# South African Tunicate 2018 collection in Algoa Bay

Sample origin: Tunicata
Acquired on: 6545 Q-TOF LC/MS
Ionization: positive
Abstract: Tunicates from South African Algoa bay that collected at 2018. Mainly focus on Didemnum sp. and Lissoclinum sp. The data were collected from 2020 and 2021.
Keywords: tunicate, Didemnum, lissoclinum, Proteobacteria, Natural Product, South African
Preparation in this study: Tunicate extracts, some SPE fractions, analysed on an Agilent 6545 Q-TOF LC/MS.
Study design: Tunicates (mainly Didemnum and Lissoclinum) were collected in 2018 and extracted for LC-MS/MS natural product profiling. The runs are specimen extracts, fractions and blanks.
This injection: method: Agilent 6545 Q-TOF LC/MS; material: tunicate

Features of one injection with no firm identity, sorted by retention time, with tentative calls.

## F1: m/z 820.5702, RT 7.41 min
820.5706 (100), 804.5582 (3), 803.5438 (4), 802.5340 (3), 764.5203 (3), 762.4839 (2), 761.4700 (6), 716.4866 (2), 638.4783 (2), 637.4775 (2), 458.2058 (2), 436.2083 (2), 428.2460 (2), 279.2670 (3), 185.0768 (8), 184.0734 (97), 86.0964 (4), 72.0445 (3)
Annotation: Ion formula probably C43H83NO11P+. Confidence 0.58.

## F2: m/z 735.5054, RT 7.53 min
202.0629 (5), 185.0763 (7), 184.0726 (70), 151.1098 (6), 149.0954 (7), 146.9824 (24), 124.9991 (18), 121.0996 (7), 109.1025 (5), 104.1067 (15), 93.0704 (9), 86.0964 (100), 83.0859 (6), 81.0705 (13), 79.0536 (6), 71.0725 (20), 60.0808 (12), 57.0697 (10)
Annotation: Fragments: 146.9824 C2H5NaO4P+, 86.0964 C5H12N+. A weak lead: SM 34:4;O3, C39H73N2O7P, [M+Na]+. Confidence 0.68.

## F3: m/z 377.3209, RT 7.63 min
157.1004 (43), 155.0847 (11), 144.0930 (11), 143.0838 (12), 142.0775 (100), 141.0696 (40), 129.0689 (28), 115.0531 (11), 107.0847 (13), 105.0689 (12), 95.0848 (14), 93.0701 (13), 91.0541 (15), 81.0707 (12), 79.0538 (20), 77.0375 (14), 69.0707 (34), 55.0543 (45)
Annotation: Ion formula probably C28H41+. Confidence 0.75.

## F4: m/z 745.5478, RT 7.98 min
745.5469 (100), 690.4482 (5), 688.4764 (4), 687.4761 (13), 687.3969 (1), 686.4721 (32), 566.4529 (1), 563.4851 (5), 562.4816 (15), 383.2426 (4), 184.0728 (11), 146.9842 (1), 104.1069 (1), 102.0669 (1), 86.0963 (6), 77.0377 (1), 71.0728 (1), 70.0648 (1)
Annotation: Neutral losses: C3H9N to 686.4721. Small ions: 86.0963 C5H12N+.

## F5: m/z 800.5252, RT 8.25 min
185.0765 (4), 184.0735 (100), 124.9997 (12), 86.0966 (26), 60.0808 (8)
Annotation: Peaks explained: 86.0966 C5H12N+, 60.0808 C3H10N+. Ion formula probably C44H76NNaO8P+. Confidence 0.81.

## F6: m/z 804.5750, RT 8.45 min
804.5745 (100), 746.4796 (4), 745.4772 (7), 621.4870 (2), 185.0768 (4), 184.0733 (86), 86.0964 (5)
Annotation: Ion formula probably C43H83NO10P+. Confidence 0.63.

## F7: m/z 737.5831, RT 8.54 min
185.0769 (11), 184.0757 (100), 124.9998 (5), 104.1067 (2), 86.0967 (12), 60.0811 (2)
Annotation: Ion formula probably C39H82N2O8P+. A better scan would help confirm this. Confidence 0.63.

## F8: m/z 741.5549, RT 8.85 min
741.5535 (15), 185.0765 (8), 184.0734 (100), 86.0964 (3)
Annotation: Candidate ion formulas, none certain: C41H78N2O7P+, score 0.37.

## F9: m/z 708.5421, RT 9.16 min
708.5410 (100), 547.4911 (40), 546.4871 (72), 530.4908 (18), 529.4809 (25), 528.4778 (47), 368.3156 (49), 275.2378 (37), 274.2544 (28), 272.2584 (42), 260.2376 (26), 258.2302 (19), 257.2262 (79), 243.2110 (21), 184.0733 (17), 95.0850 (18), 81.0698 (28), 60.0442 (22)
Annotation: Peaks explained: 546.4871 C35H64NO3+, 257.2262 C19H29+. C41H74NO8+; most likely C41H75NO9 as [M+H-H2O]+. No structure assigned. Confidence 0.82.

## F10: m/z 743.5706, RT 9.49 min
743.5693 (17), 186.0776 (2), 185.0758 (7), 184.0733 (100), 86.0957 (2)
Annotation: Candidate ion formulas, none certain: C41H80N2O7P+, score 0.28.

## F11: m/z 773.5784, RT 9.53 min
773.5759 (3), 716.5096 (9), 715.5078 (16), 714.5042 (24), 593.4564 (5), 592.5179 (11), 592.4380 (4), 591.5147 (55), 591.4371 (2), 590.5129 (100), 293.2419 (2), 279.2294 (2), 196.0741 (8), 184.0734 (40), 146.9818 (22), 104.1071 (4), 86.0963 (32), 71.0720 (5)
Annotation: C40H83N2NaO8P+; most likely C40H83N2O8P as [M+Na]+. No structure assigned. Confidence 0.79.

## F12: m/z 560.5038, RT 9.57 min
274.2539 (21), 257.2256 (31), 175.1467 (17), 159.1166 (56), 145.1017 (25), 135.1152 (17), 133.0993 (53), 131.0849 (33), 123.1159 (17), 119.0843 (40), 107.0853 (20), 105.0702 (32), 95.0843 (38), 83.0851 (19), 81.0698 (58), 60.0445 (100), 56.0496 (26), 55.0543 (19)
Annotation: Ion formula probably C36H66NO3+. Confidence 0.65.

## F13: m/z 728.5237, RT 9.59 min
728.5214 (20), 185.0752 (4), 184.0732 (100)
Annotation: C40H75NO8P+; most likely C40H74NO8P as [M+H]+. No structure assigned. Class: Glycerophospholipids. Confidence 0.91.

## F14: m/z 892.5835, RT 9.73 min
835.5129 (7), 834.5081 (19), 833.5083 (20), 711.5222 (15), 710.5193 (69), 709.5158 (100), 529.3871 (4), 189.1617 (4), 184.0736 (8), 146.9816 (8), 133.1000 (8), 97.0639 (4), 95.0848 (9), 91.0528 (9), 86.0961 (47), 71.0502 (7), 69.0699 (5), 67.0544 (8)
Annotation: Ion formula probably C51H84NNaO8P+.

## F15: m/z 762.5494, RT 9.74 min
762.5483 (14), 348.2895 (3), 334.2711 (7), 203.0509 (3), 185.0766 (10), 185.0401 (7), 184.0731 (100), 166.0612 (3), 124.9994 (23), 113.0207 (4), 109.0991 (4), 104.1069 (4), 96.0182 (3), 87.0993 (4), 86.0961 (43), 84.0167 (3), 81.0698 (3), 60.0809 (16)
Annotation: Small ions: 86.0961 C5H12N+, 60.0809 C3H10N+.
